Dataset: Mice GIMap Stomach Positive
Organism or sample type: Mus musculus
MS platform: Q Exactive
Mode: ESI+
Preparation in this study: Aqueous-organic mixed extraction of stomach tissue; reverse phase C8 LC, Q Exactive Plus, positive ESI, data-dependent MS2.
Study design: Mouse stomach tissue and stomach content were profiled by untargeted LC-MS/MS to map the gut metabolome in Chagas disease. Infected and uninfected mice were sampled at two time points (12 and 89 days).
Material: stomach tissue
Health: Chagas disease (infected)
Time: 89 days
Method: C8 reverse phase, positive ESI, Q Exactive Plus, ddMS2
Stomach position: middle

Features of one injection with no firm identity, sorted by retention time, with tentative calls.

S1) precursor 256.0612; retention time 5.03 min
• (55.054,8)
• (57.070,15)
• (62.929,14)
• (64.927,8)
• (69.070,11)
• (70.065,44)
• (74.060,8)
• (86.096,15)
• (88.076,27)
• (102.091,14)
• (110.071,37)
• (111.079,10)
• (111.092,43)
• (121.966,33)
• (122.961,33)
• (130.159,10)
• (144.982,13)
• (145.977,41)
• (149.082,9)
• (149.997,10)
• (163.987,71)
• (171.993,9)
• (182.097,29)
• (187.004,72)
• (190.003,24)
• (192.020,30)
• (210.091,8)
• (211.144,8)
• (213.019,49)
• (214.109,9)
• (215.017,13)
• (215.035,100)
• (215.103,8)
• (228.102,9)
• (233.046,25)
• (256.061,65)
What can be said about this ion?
Likely iron adduct ion: FeC8H16N4O2+.

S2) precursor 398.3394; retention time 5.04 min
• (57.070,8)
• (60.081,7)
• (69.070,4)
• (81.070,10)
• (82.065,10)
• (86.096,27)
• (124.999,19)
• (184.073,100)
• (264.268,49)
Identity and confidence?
Fragments with one fitting formula: 86.096 C5H12N+, 82.065 C5H8N+, 81.070 C6H9+, 60.081 C3H10N+, 57.070 C4H9+.

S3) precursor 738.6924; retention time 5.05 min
• (55.054,11) (C4H7+)
• (56.050,7) (C3H6N+)
• (57.070,6) (C4H9+)
• (60.045,25) (C2H6NO+)
• (67.054,13) (C5H7+)
• (69.070,12) (C5H9+)
• (79.054,6) (C6H7+)
• (81.070,15) (C6H9+)
• (82.065,24) (C5H8N+)
• (83.085,8) (C6H11+)
• (93.070,7) (C7H9+)
• (95.085,10) (C7H11+)
• (96.081,5) (C6H10N+)
• (280.299,15) (C19H38N+)
• (292.299,100) (C20H38N+)
• (308.294,15) (C20H38NO+)
• (310.310,16) (C20H40NO+)
• (720.680,9)
• (738.692,6) (C46H92NO5+ (precursor))
What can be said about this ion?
A weak lead: Cer 46:1;O4, C46H91NO5, [M+H]+.

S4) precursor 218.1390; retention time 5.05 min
• (56.050,18) (C3H6N+)
• (68.049,8) (C4H6N+)
• (70.065,8) (C4H8N+)
• (80.049,7) (C5H6N+)
• (81.044,6) (C4H5N2+)
• (83.060,8) (C4H7N2+)
• (84.081,8) (C5H10N+)
• (85.028,7)
• (95.060,22) (C5H7N2+)
• (97.076,9) (C5H9N2+)
• (105.070,7) (C8H9+)
• (107.060,8) (C6H7N2+)
• (109.076,20) (C6H9N2+)
• (110.071,7) (C5H8N3+)
• (122.071,16) (C6H8N3+ (C5H8N2 lost))
• (124.086,6) (C6H10N3+ (C5H6N2 lost))
• (134.071,17) (C7H8N3+ (C4H8N2 lost))
• (135.066,6) (C6H7N4+ (C5H9N lost))
• (135.091,5) (C8H11N2+ (C3H5N3 lost))
• (136.087,21) (C7H10N3+ (C4H6N2 lost))
• (138.102,7) (C7H12N3+ (C4H4N2 lost))
• (148.086,7) (C8H10N3+ (C3H6N2 lost))
• (151.097,6) (C7H11N4+ (C4H5N lost))
• (160.087,6) (C9H10N3+ (C2H6N2 lost))
• (163.098,8) (C8H11N4+ (C3H5N lost))
• (175.097,19) (C9H11N4+ (C2H5N lost))
• (176.092,6) (C8H10N5+ (C3H6 lost))
• (176.118,7) (C10H14N3+ (CH2N2 lost))
• (177.114,27)
• (180.077,19)
• (191.129,6) (C10H15N4+ (HCN lost))
• (195.020,17)
• (195.038,5)
• (200.128,45)
• (201.114,9) (C11H13N4+ (NH3 lost))
• (218.140,100) (C11H16N5+ (precursor))
Annotation?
Ion formula probably C11H16N5+. This scan alone may not settle the call.

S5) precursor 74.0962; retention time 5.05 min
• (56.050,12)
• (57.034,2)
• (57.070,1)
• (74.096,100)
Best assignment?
Ion formula probably C4H12N+.

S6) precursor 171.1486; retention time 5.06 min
• (55.054,22) (C4H7+)
• (72.044,95) (C3H6NO+ (C6H13N lost))
• (72.081,11) (C4H10N+ (C5H9NO lost))
• (83.085,24) (C6H11+ (C3H8N2O lost))
• (84.044,52) (C4H6NO+ (C5H13N lost))
• (89.071,86) (C3H9N2O+ (C6H10 lost))
• (92.049,4) (C6H6N+ (C3H13NO lost))
• (93.058,5)
• (94.060,5)
• (100.112,7) (C6H14N+ (C3H5NO lost))
• (111.091,5) (C6H11N2+ (C3H8O lost))
• (113.107,13) (C6H13N2+ (C3H6O lost))
• (130.050,36)
• (154.134,9)
• (171.149,100) (C9H19N2O+ (precursor))
Best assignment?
C9H19N2O+; most likely C9H18N2O as [M+H]+. No structure assigned.

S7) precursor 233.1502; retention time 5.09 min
• (56.050,23) (C3H6N+)
• (59.060,9) (C2H7N2+)
• (68.049,11) (C4H6N+)
• (70.065,8) (C4H8N+)
• (72.080,19) (C4H10N+)
• (81.044,10) (C4H5N2+)
• (83.060,10) (C4H7N2+)
• (85.076,8) (C4H9N2+)
• (86.096,24) (C5H12N+)
• (93.069,9) (C7H9+)
• (95.060,7) (C5H7N2+)
• (97.076,8) (C5H9N2+)
• (98.071,8) (C4H8N3+)
• (109.076,22) (C6H9N2+)
• (110.071,32) (C5H8N3+)
• (111.091,19) (C6H11N2+)
• (112.087,26) (C5H10N3+)
• (121.101,7)
• (122.071,12) (C6H8N3+)
• (124.086,29) (C6H10N3+)
• (125.082,11) (C5H9N4+)
• (136.087,20) (C7H10N3+ (C4H7N3 lost))
• (149.082,11) (C7H9N4+ (C4H8N2 lost))
• (150.102,19) (C8H12N3+ (C3H5N3 lost))
• (151.032,8)
• (151.098,26) (C7H11N4+ (C4H6N2 lost))
• (151.995,8)
• (163.098,9) (C8H11N4+ (C3H6N2 lost))
• (165.114,8) (C8H13N4+ (C3H4N2 lost))
• (175.097,19) (C9H11N4+ (C2H6N2 lost))
• (190.109,9) (C9H12N5+ (C2H5N lost))
• (191.129,8) (C10H15N4+ (CH2N2 lost))
• (192.038,20)
• (192.124,9) (C9H14N5+ (C2H3N lost))
• (216.124,9) (C11H14N5+ (NH3 lost))
• (233.151,100) (C11H17N6+ (precursor))
Annotation?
C11H17N6+; most likely C11H16N6 as [M+H]+. No structure assigned. This scan alone may not settle the call.

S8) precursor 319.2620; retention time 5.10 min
• (55.054,8) (C4H7+)
• (57.070,6) (C4H9+)
• (67.054,32) (C5H7+)
• (69.070,14) (C5H9+)
• (70.926,4)
• (71.085,4) (C5H11+)
• (79.054,23) (C6H7+)
• (81.070,28) (C6H9+)
• (85.064,4) (C5H9O+)
• (91.054,18) (C7H7+)
• (93.070,41) (C7H9+)
• (95.085,23) (C7H11+)
• (105.070,22) (C8H9+)
• (107.086,25) (C8H11+)
• (109.101,7) (C8H13+)
• (119.085,25) (C9H11+)
• (121.101,30) (C9H13+)
• (131.085,6) (C10H11+)
• (133.101,7) (C10H13+)
• (135.081,6) (C9H11O+)
• (135.116,17) (C10H15+)
• (145.101,4) (C11H13+)
• (147.116,6) (C11H15+)
• (157.101,4) (C12H13+)
• (159.115,5)
• (161.133,4) (C12H17+)
• (163.098,4)
• (175.112,4)
• (177.163,4) (C13H21+)
• (193.124,4)
• (245.227,5) (C18H29+ (C3H6O2 lost))
• (269.226,7) (C20H29+ (CH6O2 lost))
• (287.236,18) (C20H31O+ (CH4O lost))
• (319.262,100) (C21H35O2+ (precursor))
Annotation?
A weak lead: FA 20:3;O methyl ester, C21H36O3, [M+H-H2O]+.
